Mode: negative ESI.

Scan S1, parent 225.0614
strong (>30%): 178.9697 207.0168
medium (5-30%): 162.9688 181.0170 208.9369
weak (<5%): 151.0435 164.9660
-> Tentative composition C7H13O8-. Much of the strong signal is not assigned to this ion. tR 3888 s. CE 35.

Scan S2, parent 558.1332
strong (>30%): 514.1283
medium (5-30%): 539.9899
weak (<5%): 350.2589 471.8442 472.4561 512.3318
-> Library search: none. Candidate ion formulas, none certain: C35H22F2NO2S-, score 0.09. tR 3808 s. CE 35.

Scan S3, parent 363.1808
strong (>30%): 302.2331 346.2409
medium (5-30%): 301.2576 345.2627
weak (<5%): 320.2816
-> Tentative composition C20H27O6-. Much of the strong signal is not assigned to this ion. tR 3821 s. CE 35.

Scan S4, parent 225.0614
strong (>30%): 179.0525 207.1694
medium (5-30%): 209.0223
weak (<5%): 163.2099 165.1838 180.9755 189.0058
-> Tentative composition C7H13O8-. Much of the strong signal is not assigned to this ion. tR 3862 s. CE 35.

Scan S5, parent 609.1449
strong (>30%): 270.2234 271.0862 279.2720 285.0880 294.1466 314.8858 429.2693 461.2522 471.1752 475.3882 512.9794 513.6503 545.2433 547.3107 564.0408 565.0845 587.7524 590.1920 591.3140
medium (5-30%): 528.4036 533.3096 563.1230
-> Tentative composition C27H29O16-. A better scan would help confirm this. Much of the strong signal is not assigned to this ion. tR 3857 s. CE 35.

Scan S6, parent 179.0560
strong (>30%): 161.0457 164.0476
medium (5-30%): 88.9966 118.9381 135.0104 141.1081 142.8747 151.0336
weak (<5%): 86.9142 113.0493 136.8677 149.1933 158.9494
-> Ion C6H11O6-, likely [M-H]- of C6H12O6; structure open. tR 3881 s. CE 35.
Ranked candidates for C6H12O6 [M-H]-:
- 23% 3-deoxy-arabino-hexonic acid, O=C(O)C(O)CC(O)C(O)CO
- 77% other
Peaks:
- 161.0457 C6H9O5-

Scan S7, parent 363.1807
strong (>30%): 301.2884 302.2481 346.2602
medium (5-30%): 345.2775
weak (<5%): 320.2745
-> Tentative composition C20H27O6-. Much of the strong signal is not assigned to this ion. tR 3824 s. CE 35.

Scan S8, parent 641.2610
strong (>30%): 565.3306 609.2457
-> Tentative composition C35H37N4O8-. tR 3912 s. CE 35.

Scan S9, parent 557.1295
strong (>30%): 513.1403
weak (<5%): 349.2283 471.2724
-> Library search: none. Candidate ion formulas, none certain: C27H25O13-, score 0.64. The first would be C27H26O13 as [M-H]-. Mass differences fit CO2 to 513.1403. tR 3884 s. CE 35.

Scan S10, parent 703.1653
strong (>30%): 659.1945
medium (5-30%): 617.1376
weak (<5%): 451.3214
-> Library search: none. Candidate ion formulas, none certain: C28H35N2O17S-, score 0.46. tR 3898 s. CE 35.

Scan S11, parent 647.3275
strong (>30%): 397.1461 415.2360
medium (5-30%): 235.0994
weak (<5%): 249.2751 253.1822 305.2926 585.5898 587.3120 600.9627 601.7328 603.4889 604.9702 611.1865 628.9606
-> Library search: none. Candidate ion formulas, none certain: C25H52N4O13P-, score 0.50. tR 3893 s. CE 35.

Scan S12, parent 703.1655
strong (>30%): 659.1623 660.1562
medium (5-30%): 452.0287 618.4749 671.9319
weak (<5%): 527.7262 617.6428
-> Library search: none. Candidate ion formulas, none certain: C28H32FN2O18-, score 0.98. The first would be C28H33FN2O18 as [M-H]-. Assuming C28H32FN2O18-: assigned ions: 660.1562 C27H31FNO17-, 452.0287 C18H11FNO12-. tR 3827 s. CE 35.

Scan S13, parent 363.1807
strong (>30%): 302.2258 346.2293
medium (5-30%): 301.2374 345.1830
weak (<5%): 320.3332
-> Tentative composition C20H27O6-. Much of the strong signal is not assigned to this ion. tR 3826 s. CE 35.

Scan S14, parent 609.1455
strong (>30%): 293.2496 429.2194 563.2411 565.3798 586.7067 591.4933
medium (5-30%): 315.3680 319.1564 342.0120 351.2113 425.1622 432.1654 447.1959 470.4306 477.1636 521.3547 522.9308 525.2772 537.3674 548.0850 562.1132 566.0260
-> Tentative composition C27H29O16-. A better scan would help confirm this. Much of the strong signal is not assigned to this ion. tR 3850 s. CE 35.

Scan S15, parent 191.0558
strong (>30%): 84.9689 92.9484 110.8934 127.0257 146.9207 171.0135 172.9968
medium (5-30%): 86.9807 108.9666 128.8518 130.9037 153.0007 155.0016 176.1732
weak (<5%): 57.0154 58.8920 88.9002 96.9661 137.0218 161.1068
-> Tentative composition C7H11O6-. Much of the strong signal is not assigned to this ion. tR 3855 s. CE 35.

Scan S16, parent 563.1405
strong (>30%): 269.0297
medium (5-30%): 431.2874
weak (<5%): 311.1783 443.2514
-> Tentative composition C26H27O14-. The spectrum may be mixed. tR 3883 s. CE 35.
Peaks:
- 269.0297 C11H9O8-

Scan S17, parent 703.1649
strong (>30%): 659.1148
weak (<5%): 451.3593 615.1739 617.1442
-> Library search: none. Candidate ion formulas, none certain: C28H35N2O17S-, score 0.32. tR 3841 s. CE 35.

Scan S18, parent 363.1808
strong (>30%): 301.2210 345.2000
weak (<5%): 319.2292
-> Tentative composition C20H27O6-. Much of the strong signal is not assigned to this ion. tR 3815 s. CE 35.

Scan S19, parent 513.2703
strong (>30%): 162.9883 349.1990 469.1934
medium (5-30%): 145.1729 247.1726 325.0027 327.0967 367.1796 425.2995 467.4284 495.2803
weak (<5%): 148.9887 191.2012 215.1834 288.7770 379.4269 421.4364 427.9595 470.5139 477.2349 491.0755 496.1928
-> Tentative composition C26H41O10-. tR 3868 s. CE 35.

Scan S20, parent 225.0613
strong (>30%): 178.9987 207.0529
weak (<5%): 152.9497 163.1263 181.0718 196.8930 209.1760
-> Tentative composition C7H13O8-. tR 3860 s. CE 35.

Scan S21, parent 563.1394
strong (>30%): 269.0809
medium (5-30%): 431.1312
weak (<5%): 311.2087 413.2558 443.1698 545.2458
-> Tentative composition C26H27O14-. This ion alone may not settle the call. The spectrum may be mixed. tR 3854 s. CE 35.
Peaks:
- 269.0809 C16H13O4-

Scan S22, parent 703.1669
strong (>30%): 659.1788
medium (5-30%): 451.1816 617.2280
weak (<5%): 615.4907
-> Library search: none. Candidate ion formulas, none certain: C22H40O23P-, score 0.18. Mass differences fit CO2 to 659.1788. tR 3867 s. CE 35.

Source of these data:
Listed for the study as a whole: Petroselinum crispum, blank sample
Instrument: LTQ-FT (Thermo Fisher Scientific)
This injection: organism: Petroselinum crispum; cultivar: Paramount; tissue: shoot
Study: LC-MS analysis of parsley
